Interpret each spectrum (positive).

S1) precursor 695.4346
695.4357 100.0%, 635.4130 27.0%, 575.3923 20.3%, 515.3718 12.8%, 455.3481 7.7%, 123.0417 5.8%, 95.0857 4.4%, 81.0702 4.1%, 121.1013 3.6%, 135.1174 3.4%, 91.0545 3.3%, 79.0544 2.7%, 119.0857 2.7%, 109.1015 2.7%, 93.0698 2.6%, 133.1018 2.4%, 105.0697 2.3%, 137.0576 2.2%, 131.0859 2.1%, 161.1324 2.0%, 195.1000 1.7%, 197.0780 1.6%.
Mass differences fit C2H4O2 to 635.4130, C6H12O6 to 515.3718. Fragments with one fitting formula: 135.1174 C10H15+, 133.1018 C10H13+, 131.0859 C10H11+, 121.1013 C9H13+, 119.0857 C9H11+, 109.1015 C8H13+, 95.0857 C7H11+, 93.0698 C7H9+, 91.0545 C7H7+, 81.0702 C6H9+, 79.0544 C6H7+. Ranked ion formulas (unconfirmed): C36H64NaO11+ (score 0.11, explains 100%). Retention 5.7 min.

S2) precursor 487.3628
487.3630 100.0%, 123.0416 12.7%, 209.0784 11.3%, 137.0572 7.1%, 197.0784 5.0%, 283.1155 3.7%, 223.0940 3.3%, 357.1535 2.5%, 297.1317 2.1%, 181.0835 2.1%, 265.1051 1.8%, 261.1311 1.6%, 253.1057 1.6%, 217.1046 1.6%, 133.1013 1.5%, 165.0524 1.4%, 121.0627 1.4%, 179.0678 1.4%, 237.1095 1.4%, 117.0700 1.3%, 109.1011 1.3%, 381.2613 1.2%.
Fragments with one fitting formula: 133.1013 C10H13+, 117.0700 C9H9+. Retention 5.7 min.

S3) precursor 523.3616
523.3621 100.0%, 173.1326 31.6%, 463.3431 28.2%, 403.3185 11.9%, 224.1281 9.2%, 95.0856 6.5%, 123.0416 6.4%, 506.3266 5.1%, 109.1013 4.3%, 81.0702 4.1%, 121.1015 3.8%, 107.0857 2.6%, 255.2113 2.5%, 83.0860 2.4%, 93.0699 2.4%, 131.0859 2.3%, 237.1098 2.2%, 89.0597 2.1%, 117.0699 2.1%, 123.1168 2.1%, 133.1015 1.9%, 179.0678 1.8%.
Mass differences fit C2H4O2 to 463.3431. Fragments with one fitting formula: 173.1326 C13H17+, 133.1015 C10H13+, 131.0859 C10H11+, 123.1168 C9H15+, 121.1015 C9H13+, 117.0699 C9H9+, 109.1013 C8H13+, 107.0857 C8H11+, 95.0856 C7H11+, 93.0699 C7H9+, 89.0597 C4H9O2+, 83.0860 C6H11+, 81.0702 C6H9+. Retention 5.7 min.

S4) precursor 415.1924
123.0417 100.0% C5H8NaO2+, 415.1922 72.7% precursor, 209.0786 50.4% C9H14NaO4+, 267.1206 44.3% C12H20NaO5+, 137.0574 38.4% C6H10NaO2+, 197.0785 34.3% C8H14NaO4+, 193.0835 32.6% C9H14NaO3+, 207.0991 32.5% C10H16NaO3+, 255.1202 23.0% C11H20NaO5+, 341.1566 22.4%, 211.0954 18.1%, 181.0836 16.2% C8H14NaO3+, 179.0678 14.2% C8H12NaO3+, 223.0950 12.5%, 237.1097 10.6% C11H18NaO4+, 195.0998 10.5% C9H16NaO3+, 283.1160 10.1% C12H20NaO6+, 311.1458 8.4% C14H24NaO6+, 165.0517 8.1% C7H10NaO3+, 225.1092 7.0% C10H18NaO4+, 285.1300 7.0% C12H22NaO6+, 179.1040 6.4% C9H16NaO2+.
Tentative composition C18H32NaO9+. This ion alone may not settle the call. Estimated probability 0.90. Retention 5.9 min.

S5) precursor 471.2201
123.0417 100.0% C5H8NaO2+, 209.0785 81.5% C9H14NaO4+, 471.2177 74.7% precursor, 193.0834 39.2% C9H14NaO3+, 283.1157 34.7%, 181.0835 33.5% C8H14NaO3+, 237.1103 33.0%, 137.0573 30.3% C6H10NaO2+, 311.1469 26.6%, 341.1557 22.9% C15H26NaO7+, 267.1206 22.4%, 197.0789 22.0% C8H14NaO4+, 251.1254 21.7% C12H20NaO4+, 207.0990 21.4% C10H16NaO3+, 223.0943 18.8% C10H16NaO4+, 281.1362 17.1%, 179.0682 16.8% C8H12NaO3+, 323.1474 11.8% C15H24NaO6+, 195.0997 11.3% C9H16NaO3+, 121.0627 9.4% C6H10NaO+, 211.0943 9.3% C9H16NaO4+, 251.0898 9.2%.
Tentative composition C21H36NaO10+. This ion alone may not settle the call. Estimated probability 0.73. Retention 5.9 min.

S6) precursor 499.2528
123.0417 100.0% C5H8NaO2+, 499.2513 63.5% precursor, 237.1100 62.1% C11H18NaO4+, 137.0574 34.4% C6H10NaO2+, 195.0992 31.4% C9H16NaO3+, 179.0676 30.0% C8H12NaO3+, 181.0835 28.8% C8H14NaO3+, 295.1512 23.6% C14H24NaO5+, 251.1253 20.4% C12H20NaO4+, 311.1477 19.6%, 197.0787 17.7% C8H14NaO4+, 193.0838 17.6% C9H14NaO3+, 209.0779 14.8% C9H14NaO4+, 235.1297 13.5% C12H20NaO3+, 121.0624 13.3% C6H10NaO+, 177.0887 12.8% C9H14NaO2+, 253.1046 12.6% C11H18NaO5+, 351.1777 11.7% C17H28NaO6+, 309.1671 11.5%, 223.0937 10.8% C10H16NaO4+, 267.1197 10.7% C12H20NaO5+, 221.1154 10.7%.
Tentative composition C23H40NaO10+. This scan alone may not settle the call. Estimated probability 0.73. Retention 5.9 min.

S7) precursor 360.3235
360.3238 100.0% precursor, 97.0650 22.1% C6H9O+, 99.0442 19.0%, 123.0803 18.1% C8H11O+, 109.1015 16.4% C8H13+, 113.0598 16.0%, 137.0963 13.7% C9H13O+, 95.0855 13.5% C7H11+, 101.0598 10.7%, 109.0649 8.9% C7H9O+, 121.1013 8.6% C9H13+, 107.0856 8.1% C8H11+, 141.0911 7.9%, 111.0442 7.8%, 111.0803 7.8% C7H11O+, 115.0754 7.0%, 169.0858 6.8%, 99.0806 6.7% C6H11O+, 81.0702 6.6% C6H9+, 157.0861 5.9%, 139.1116 5.8% C9H15O+, 83.0856 5.7% C6H11+.
A weak lead: FA 22:1 amide, C22H43NO, [M+Na]+. This ion alone may not settle the call. Estimated probability 0.51. Retention 6.1 min.

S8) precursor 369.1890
369.1888 100.0% precursor, 123.0417 66.2% C5H8NaO2+, 209.0785 57.3% C9H14NaO4+, 328.3488 50.8%, 237.1100 38.0% C11H18NaO4+, 137.0574 31.3% C6H10NaO2+, 195.0994 25.0% C9H16NaO3+, 181.0837 24.7% C8H14NaO3+, 295.1522 24.0%, 123.0805 19.8% C8H11O+, 179.0681 17.0% C8H12NaO3+, 183.0631 13.9% C7H12NaO4+, 197.0785 13.8% C8H14NaO4+, 223.0947 12.2% C10H16NaO4+, 99.0444 11.5% C5H7O2+, 327.3465 11.2%, 97.0649 10.7% C6H9O+, 324.3268 10.2%, 179.1050 10.2% C9H16NaO2+, 137.0962 9.7% C9H13O+, 326.3428 9.2%, 193.0836 8.7% C9H14NaO3+.
Likely formula C17H30O7 ([M+Na]+, ion C17H30NaO7+). Estimated probability 0.83. Retention 6.5 min.

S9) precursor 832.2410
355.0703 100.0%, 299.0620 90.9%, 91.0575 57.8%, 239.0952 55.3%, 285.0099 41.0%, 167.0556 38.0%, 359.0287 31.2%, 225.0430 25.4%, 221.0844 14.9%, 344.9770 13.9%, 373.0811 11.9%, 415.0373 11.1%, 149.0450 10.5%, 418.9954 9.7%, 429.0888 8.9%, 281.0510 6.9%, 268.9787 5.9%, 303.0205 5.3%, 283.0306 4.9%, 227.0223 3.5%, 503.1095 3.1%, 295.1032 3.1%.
Reads as siloxane background ion. Estimated probability 0.95. Retention 6.6 min.

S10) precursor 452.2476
97.0648 100.0% C6H9O+, 99.0442 97.4% C5H7O2+, 123.0803 54.1% C8H11O+, 113.0599 45.1% C6H9O2+, 115.0752 37.5% C6H11O2+, 111.0805 34.1% C7H11O+, 95.0855 33.9% C7H11+, 101.0598 29.1% C5H9O2+, 131.0703 25.0% C6H11O3+, 81.0702 20.6% C6H9+, 109.0650 19.8% C7H9O+, 107.0854 19.0% C8H11+, 83.0494 18.6% C5H7O+, 93.0702 18.3% C7H9+, 137.0964 17.1% C9H13O+, 85.0649 15.5% C5H9O+, 125.0598 15.4% C7H9O2+, 85.0284 15.3% C4H5O2+, 95.0488 14.8% C6H7O+, 121.1014 14.1% C9H13+, 79.0543 12.7% C6H7+, 179.1063 12.1% C11H15O2+.
Likely formula C20H34O10 ([M+NH4]+, ion C20H38NO10+). Estimated probability 0.75. Retention 6.6 min.

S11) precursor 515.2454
123.0417 100.0% C5H8NaO2+, 137.0572 42.6% C6H10NaO2+, 237.1095 40.9% C11H18NaO4+, 197.0779 23.1% C8H14NaO4+, 181.0837 22.2% C8H14NaO3+, 515.2449 21.7% precursor, 193.0833 17.3% C9H14NaO3+, 195.0992 16.8% C9H16NaO3+, 209.0802 16.0%, 251.1251 15.4% C12H20NaO4+, 253.1046 15.1% C11H18NaO5+, 208.0791 14.6%, 311.1469 13.9%, 179.0675 13.0% C8H12NaO3+, 121.0627 12.1% C6H10NaO+, 165.0526 11.7% C7H10NaO3+, 211.0941 10.6% C9H16NaO4+, 293.1367 10.4% C14H22NaO5+, 325.1620 10.3%, 123.0803 10.2% C8H11O+, 175.0344 10.2%, 177.0884 9.4% C9H14NaO2+.
Likely formula C23H40O11 ([M+Na]+, ion C23H40NaO11+). Estimated probability 0.74. Retention 6.7 min.

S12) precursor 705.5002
327.0782 100.0%, 705.5002 90.4% precursor, 579.3607 65.9% C36H52O4P+, 453.2188 48.4% C27H34O4P+, 85.1013 14.2% C6H13+, 123.0416 5.9%, 251.0460 5.8% C12H12O4P+, 181.0833 5.3%, 237.1107 3.8%, 137.0575 3.2%, 109.1012 2.5%, 115.0757 2.4%, 197.0795 2.3%, 202.1088 2.2%, 132.1725 2.1%.
Tentative composition C45H70O4P+. Estimated probability 0.67. Retention 6.7 min.
Ranked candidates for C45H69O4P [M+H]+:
tris(2-nonylphenyl) phosphate, CCCCCCCCCc1ccccc1OP(=O)(Oc1ccccc1CCCCCCCCC)Oc1ccccc1CCCCCCCCC (0.09)
tris[2-(7-methyloctyl)phenyl] phosphate, CC(C)CCCCCCc1ccccc1OP(=O)(Oc1ccccc1CCCCCCC(C)C)Oc1ccccc1CCCCCCC(C)C (0.07)
tris(4-nonylphenyl) phosphate, CCCCCCCCCc1ccc(OP(=O)(Oc2ccc(CCCCCCCCC)cc2)Oc2ccc(CCCCCCCCC)cc2)cc1 (0.07)
CCCCCCC(C)(C)c1ccc(OP(=O)(Oc2ccc(C(C)(C)CCCCCC)cc2)Oc2ccc(C(C)(C)CCCCCC)cc2)cc1 (in silico) (0.04)
not listed (0.73)

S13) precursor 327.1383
90.9768 100.0%, 137.0575 53.1% C6H10NaO2+, 123.0418 52.6% C5H8NaO2+, 197.0786 50.0% C8H14NaO4+, 327.1414 44.7% precursor, 191.0290 22.3%, 158.9642 17.2%, 125.0209 16.7% C4H6NaO3+, 253.1047 14.8% C11H18NaO5+, 139.0737 12.9% C6H12NaO2+, 121.0624 11.8% C6H10NaO+, 179.0676 10.7% C8H12NaO3+, 237.1103 9.8%, 181.0839 9.8% C8H14NaO3+, 132.9874 8.9%, 97.0650 8.3% C6H9O+, 155.0684 7.4% C6H12NaO3+, 123.0805 7.0% C8H11O+, 115.0754 5.7% C6H11O2+, 195.0988 5.5% C9H16NaO3+, 99.0439 5.4% C5H7O2+, 253.1414 5.2% C12H22NaO4+.
Likely formula C14H24O7 ([M+Na]+, ion C14H24NaO7+). Estimated probability 0.88. Retention 7.1 min.

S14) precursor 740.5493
133.1013 100.0% C10H13+, 91.0543 15.0% C7H7+, 153.0911 12.9% C9H13O2+, 171.1019 6.9% C9H15O3+, 147.0804 3.9%, 85.0650 3.9%, 105.0701 2.9%, 95.0855 2.6%.
Tentative composition C45H74NO7+. Estimated probability 0.68. Retention 7.2 min.
Ranked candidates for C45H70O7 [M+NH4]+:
CCCCCCCCCCCCCCCC(=O)OCC(O)C1OC(c2ccc(CCC)cc2)OC2C(CCC)OC(c3ccc(CCC)cc3)OC12 (in silico) (0.12)
CCCCCCCCCCCCCCCC(=O)OC(CO)C1OC(c2ccc(CCC)cc2)OC2C(CCC)OC(c3ccc(CCC)cc3)OC12 (in silico) (0.03)
not listed (0.85)

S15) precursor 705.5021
705.5036 100.0% precursor, 327.0783 91.1%, 579.3602 64.9% C36H52O4P+, 453.2192 47.7% C27H34O4P+, 85.1013 19.7% C6H13+, 251.0465 5.0% C12H12O4P+.
Tentative composition C45H70O4P+. Estimated probability 0.67. Retention 7.5 min.
Ranked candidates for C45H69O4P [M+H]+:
tris(2-nonylphenyl) phosphate, CCCCCCCCCc1ccccc1OP(=O)(Oc1ccccc1CCCCCCCCC)Oc1ccccc1CCCCCCCCC (0.09)
tris[2-(7-methyloctyl)phenyl] phosphate, CC(C)CCCCCCc1ccccc1OP(=O)(Oc1ccccc1CCCCCCC(C)C)Oc1ccccc1CCCCCCC(C)C (0.07)
tris(4-nonylphenyl) phosphate, CCCCCCCCCc1ccc(OP(=O)(Oc2ccc(CCCCCCCCC)cc2)Oc2ccc(CCCCCCCCC)cc2)cc1 (0.07)
CCCCCCC(C)(C)c1ccc(OP(=O)(Oc2ccc(C(C)(C)CCCCCC)cc2)Oc2ccc(C(C)(C)CCCCCC)cc2)cc1 (in silico) (0.04)
not listed (0.73)

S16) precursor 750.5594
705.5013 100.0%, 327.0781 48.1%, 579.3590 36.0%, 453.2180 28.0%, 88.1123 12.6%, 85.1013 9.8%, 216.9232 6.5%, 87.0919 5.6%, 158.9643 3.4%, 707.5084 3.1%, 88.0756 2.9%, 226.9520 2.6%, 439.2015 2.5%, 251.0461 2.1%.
Mass differences fit C2H7N to 705.5013. Fragments with one fitting formula: 88.1123 C5H14N+, 87.0919 C4H11N2+, 85.1013 C6H13+. Retention 7.7 min.

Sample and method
Sample origin: Marinobacter
MS platform: Q Exactive
Preparation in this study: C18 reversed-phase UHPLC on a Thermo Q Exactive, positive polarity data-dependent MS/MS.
Project: Bacterial inhibitory zone exp 20190118
